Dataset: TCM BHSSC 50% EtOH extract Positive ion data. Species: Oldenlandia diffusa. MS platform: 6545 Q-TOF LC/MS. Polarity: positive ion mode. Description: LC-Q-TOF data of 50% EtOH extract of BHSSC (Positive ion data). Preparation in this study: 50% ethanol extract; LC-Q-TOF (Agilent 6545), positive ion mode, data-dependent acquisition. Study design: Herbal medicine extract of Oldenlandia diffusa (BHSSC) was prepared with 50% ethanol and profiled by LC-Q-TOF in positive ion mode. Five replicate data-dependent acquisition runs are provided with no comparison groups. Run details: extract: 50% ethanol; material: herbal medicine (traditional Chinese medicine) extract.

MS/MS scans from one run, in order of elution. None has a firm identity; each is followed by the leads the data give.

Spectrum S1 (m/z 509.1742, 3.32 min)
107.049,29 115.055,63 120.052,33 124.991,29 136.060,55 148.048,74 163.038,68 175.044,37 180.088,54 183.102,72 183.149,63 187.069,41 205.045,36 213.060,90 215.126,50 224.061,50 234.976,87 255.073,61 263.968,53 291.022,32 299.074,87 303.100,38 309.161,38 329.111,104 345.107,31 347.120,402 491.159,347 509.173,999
Losses from the precursor: C6H10O5 to 347.120, C6H12O6 to 329.111. No confident formula. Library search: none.

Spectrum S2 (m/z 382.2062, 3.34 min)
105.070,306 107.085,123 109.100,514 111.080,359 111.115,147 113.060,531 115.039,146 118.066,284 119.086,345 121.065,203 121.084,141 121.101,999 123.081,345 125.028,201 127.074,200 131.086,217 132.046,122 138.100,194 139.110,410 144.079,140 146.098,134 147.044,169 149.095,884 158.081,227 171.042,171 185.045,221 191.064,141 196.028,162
By mass alone: 121.084 C5H13O3+, 119.086 C9H11+, 113.060 C6H9O2+, 107.085 C8H11+, 105.070 C8H9+. No confident formula. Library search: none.

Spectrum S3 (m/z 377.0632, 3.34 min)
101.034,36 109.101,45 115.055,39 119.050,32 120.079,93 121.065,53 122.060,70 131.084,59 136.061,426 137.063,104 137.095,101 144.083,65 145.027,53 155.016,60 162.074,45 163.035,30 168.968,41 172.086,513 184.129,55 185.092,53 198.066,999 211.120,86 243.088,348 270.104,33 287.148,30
Formula candidates: C11H18N2NaO9S+ (score 0.21, explains 90%); C17H17N2O4S2+ (score 0.13, explains 94%). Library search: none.

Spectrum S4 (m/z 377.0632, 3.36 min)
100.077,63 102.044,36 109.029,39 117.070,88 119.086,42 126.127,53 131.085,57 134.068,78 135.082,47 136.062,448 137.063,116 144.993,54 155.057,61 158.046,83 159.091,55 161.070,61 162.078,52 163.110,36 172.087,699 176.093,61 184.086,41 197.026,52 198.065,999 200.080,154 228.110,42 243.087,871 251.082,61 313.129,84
By mass alone: 131.085 C10H11+, 126.127 C8H16N+, 117.070 C9H9+. Formula candidates: C17H17N2O4S2+ (score 0.15, explains 90%). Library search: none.

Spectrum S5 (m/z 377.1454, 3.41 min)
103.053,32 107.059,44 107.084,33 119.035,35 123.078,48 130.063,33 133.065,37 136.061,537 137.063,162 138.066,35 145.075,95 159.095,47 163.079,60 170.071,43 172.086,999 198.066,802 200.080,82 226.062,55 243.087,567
Likely Riboflavin, Cc1cc2nc3c(=O)[nH]c(=O)nc-3n(CC(O)C(O)C(O)CO)c2cc1C (C17H20N4O6, [M+H]+). Class: Pteridines and derivatives. (p = 0.78).
Fragment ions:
- 200.080 = C11H10N3O+
- 198.066 = C11H8N3O+
- 172.086 = C10H10N3+
- 170.071 = C10H8N3+
- 145.075 = C9H9N2+
- 136.061 = C4H10NO4+
- 107.059 = C6H7N2+
Ranked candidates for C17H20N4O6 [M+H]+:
- 78% Riboflavin, Cc1cc2nc3c(=O)[nH]c(=O)nc-3n(CC(O)C(O)C(O)CO)c2cc1C
- 13% Cc1cc2nc3[nH]c(=O)n(CC(O)C(O)C(O)CO)c(=O)c3nc2cc1C
- 4% Cc1ccc2c(nc3c(=O)[nH]c(=O)nc-3n2CC(O)C(O)C(O)CO)c1C
- 5% none of these

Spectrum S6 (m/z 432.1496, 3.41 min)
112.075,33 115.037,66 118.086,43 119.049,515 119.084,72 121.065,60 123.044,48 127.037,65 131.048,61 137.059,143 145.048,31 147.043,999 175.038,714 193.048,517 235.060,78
[M+NH4]+ of C18H22O11; a weak lead is asperuloside, CC(=O)OCC1=CC2OC(=O)C3=COC(OC4OC(CO)C(O)C(O)C4O)C1C32 or something close to it. (p = 0.55).
Fragment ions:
- 235.060 = C12H11O5+
- 193.048 = C10H9O4+
- 175.038 = C10H7O3+
- 147.043 = C9H7O2+
- 137.059 = C8H9O2+
- 131.048 = C9H7O+
- 127.037 = C6H7O3+
- 123.044 = C7H7O2+
- 121.065 = C8H9O+
- 119.084 = C9H11+
- 119.049 = C8H7O+
- 115.037 = C5H7O3+
Ranked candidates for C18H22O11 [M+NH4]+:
- 55% asperuloside, CC(=O)OCC1=CC2OC(=O)C3=COC(OC4OC(CO)C(O)C(O)C4O)C1C32
- 8% CC(=O)OCC1=CC2OC(=O)C3=COC(OCC4OC(O)C(O)C(O)C4O)C1C32
- 37% none of these

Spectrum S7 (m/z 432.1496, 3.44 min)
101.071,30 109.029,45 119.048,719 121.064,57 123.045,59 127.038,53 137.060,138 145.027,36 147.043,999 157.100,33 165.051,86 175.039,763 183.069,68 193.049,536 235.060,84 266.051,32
[M+NH4]+ of C18H22O11; a weak lead is asperuloside, CC(=O)OCC1=CC2OC(=O)C3=COC(OC4OC(CO)C(O)C(O)C4O)C1C32 or something close to it. (p = 0.56).
Fragment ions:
- 235.060 = C12H11O5+
- 193.049 = C10H9O4+
- 175.039 = C10H7O3+
- 147.043 = C9H7O2+
- 137.060 = C8H9O2+
- 127.038 = C6H7O3+
- 121.064 = C8H9O+
- 119.048 = C8H7O+
- 109.029 = C6H5O2+
Ranked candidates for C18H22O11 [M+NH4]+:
- 56% asperuloside, CC(=O)OCC1=CC2OC(=O)C3=COC(OC4OC(CO)C(O)C(O)C4O)C1C32
- 8% CC(=O)OCC1=CC2OC(=O)C3=COC(OCC4OC(O)C(O)C(O)C4O)C1C32
- 36% none of these

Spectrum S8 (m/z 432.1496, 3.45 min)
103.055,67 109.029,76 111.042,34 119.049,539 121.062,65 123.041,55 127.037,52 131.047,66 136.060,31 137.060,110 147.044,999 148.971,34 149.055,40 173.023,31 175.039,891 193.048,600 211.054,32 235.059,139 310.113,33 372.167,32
[M+NH4]+ of C18H22O11; a weak lead is asperuloside, CC(=O)OCC1=CC2OC(=O)C3=COC(OC4OC(CO)C(O)C(O)C4O)C1C32 or something close to it. (p = 0.55).
Fragment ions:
- 235.059 = C12H11O5+
- 193.048 = C10H9O4+
- 175.039 = C10H7O3+
- 147.044 = C9H7O2+
- 137.060 = C8H9O2+
- 131.047 = C9H7O+
- 119.049 = C8H7O+
- 109.029 = C6H5O2+
Ranked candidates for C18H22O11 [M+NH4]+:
- 55% asperuloside, CC(=O)OCC1=CC2OC(=O)C3=COC(OC4OC(CO)C(O)C(O)C4O)C1C32
- 8% CC(=O)OCC1=CC2OC(=O)C3=COC(OCC4OC(O)C(O)C(O)C4O)C1C32
- 37% none of these

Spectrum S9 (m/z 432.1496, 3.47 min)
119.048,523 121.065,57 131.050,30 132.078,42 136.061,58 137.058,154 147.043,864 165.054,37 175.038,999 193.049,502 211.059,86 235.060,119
[M+NH4]+ of C18H22O11; a weak lead is asperuloside, CC(=O)OCC1=CC2OC(=O)C3=COC(OC4OC(CO)C(O)C(O)C4O)C1C32 or something close to it. (p = 0.56).
Fragment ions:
- 235.060 = C12H11O5+
- 211.059 = C10H11O5+
- 193.049 = C10H9O4+
- 175.038 = C10H7O3+
- 147.043 = C9H7O2+
- 137.058 = C8H9O2+
- 121.065 = C8H9O+
- 119.048 = C8H7O+
Ranked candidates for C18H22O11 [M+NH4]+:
- 56% asperuloside, CC(=O)OCC1=CC2OC(=O)C3=COC(OC4OC(CO)C(O)C(O)C4O)C1C32
- 8% CC(=O)OCC1=CC2OC(=O)C3=COC(OCC4OC(O)C(O)C(O)C4O)C1C32
- 36% none of these

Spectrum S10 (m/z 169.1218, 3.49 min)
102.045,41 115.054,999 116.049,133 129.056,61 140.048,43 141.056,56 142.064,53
No confident formula. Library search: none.

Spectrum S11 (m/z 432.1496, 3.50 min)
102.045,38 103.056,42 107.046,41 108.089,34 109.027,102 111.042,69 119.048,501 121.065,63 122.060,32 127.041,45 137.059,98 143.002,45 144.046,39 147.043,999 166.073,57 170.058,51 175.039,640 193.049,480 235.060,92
[M+NH4]+ of C18H22O11; a weak lead is asperuloside, CC(=O)OCC1=CC2OC(=O)C3=COC(OC4OC(CO)C(O)C(O)C4O)C1C32 or something close to it. (p = 0.55).
Fragment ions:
- 235.060 = C12H11O5+
- 193.049 = C10H9O4+
- 175.039 = C10H7O3+
- 170.058 = C11H8NO+
- 147.043 = C9H7O2+
- 137.059 = C8H9O2+
- 121.065 = C8H9O+
- 119.048 = C8H7O+
- 109.027 = C6H5O2+
Ranked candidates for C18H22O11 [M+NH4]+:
- 55% asperuloside, CC(=O)OCC1=CC2OC(=O)C3=COC(OC4OC(CO)C(O)C(O)C4O)C1C32
- 8% CC(=O)OCC1=CC2OC(=O)C3=COC(OCC4OC(O)C(O)C(O)C4O)C1C32
- 37% none of these

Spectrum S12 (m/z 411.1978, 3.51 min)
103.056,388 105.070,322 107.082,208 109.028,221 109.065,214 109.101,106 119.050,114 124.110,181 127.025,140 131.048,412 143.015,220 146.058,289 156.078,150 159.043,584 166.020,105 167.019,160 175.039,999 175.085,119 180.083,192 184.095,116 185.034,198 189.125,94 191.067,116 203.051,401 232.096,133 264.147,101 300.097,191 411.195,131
Ion C19H32NaO8+, likely [M+Na]+ of C19H32O8; structure open. Another ion of the same compound would help confirm this. (p = 0.73).
Fragment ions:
- 411.195 = C19H32NaO8+ (precursor)
- 203.051 = C6H12NaO6+
- 191.067 = C9H12NaO3+
- 189.125 = C11H18NaO+
- 175.039 = C10H7O3+
- 167.019 = C4H7O7+
- 159.043 = C10H7O2+
- 109.101 = C8H13+
- 109.065 = C7H9O+
- 109.028 = C6H5O2+
- 105.070 = C8H9+

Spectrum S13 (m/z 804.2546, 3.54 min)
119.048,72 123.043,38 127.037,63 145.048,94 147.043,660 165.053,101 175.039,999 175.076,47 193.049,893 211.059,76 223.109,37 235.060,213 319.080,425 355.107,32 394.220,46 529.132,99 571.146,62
[M+NH4]+ of C34H42O21; a weak lead is CC(=O)OCC1=CC(O)C2C(C(=O)OC3C(OC4OC=C5C(=O)OC6C=C(CO)C4C56)OC(CO)C(O)C3O)=COC(OC3OC(CO)C(O)C(O)C3O)C12 or something close to it. (p = 0.50).
Fragment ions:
- 571.146 = C21H31O18+
- 394.220 = C21H32NO6+
- 319.080 = C16H15O7+
- 235.060 = C12H11O5+
- 211.059 = C10H11O5+
- 193.049 = C10H9O4+
- 175.076 = C11H11O2+
- 175.039 = C10H7O3+
- 165.053 = C9H9O3+
- 147.043 = C9H7O2+
- 145.048 = C6H9O4+
- 119.048 = C8H7O+
Ranked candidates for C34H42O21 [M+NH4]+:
- 29% CC(=O)OCC1=CC(O)C2C(C(=O)OC3C(OC4OC=C5C(=O)OC6C=C(CO)C4C56)OC(CO)C(O)C3O)=COC(OC3OC(CO)C(O)C(O)C3O)C12
- 3% CC(=O)OCC1=CC2OC(=O)C3=COC(OC4OC(COC(=O)C5=COC(OC6OC(CO)C(O)C(O)C6O)C6C(CO)=CC(O)C56)C(O)C(O)C4O)C1C32 (in silico)
- 68% none of these

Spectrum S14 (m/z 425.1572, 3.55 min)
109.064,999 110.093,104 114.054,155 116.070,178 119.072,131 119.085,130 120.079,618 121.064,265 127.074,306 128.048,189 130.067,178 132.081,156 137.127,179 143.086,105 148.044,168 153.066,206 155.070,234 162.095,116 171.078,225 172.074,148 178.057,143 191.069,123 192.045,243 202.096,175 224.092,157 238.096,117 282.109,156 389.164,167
By mass alone: 143.086 C11H11+, 132.081 C9H10N+, 116.070 C5H10NO2+. No confident formula. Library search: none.

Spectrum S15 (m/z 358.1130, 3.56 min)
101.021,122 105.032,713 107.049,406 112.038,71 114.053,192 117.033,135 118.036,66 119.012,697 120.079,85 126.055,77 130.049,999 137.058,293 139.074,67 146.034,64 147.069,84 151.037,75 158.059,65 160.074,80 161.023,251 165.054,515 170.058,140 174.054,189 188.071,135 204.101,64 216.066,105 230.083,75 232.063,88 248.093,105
Ion C15H20NO9+, likely [M+H]+ of C15H19NO9; structure open. (p = 0.85).
Fragment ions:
- 216.066 = C12H10NO3+
- 204.101 = C12H14NO2+
- 188.071 = C11H10NO2+
- 174.054 = C10H8NO2+
- 170.058 = C11H8NO+
- 165.054 = C9H9O3+
- 161.023 = C9H5O3+
- 158.059 = C10H8NO+
- 151.037 = C8H7O3+
- 139.074 = C8H11O2+
- 137.058 = C8H9O2+
- 130.049 = C5H8NO3+
- 126.055 = C6H8NO2+
- 120.079 = C8H10N+
- 117.033 = C8H5O+
- 114.053 = C5H8NO2+
- 112.038 = C5H6NO2+
- 107.049 = C7H7O+
- 105.032 = C7H5O+
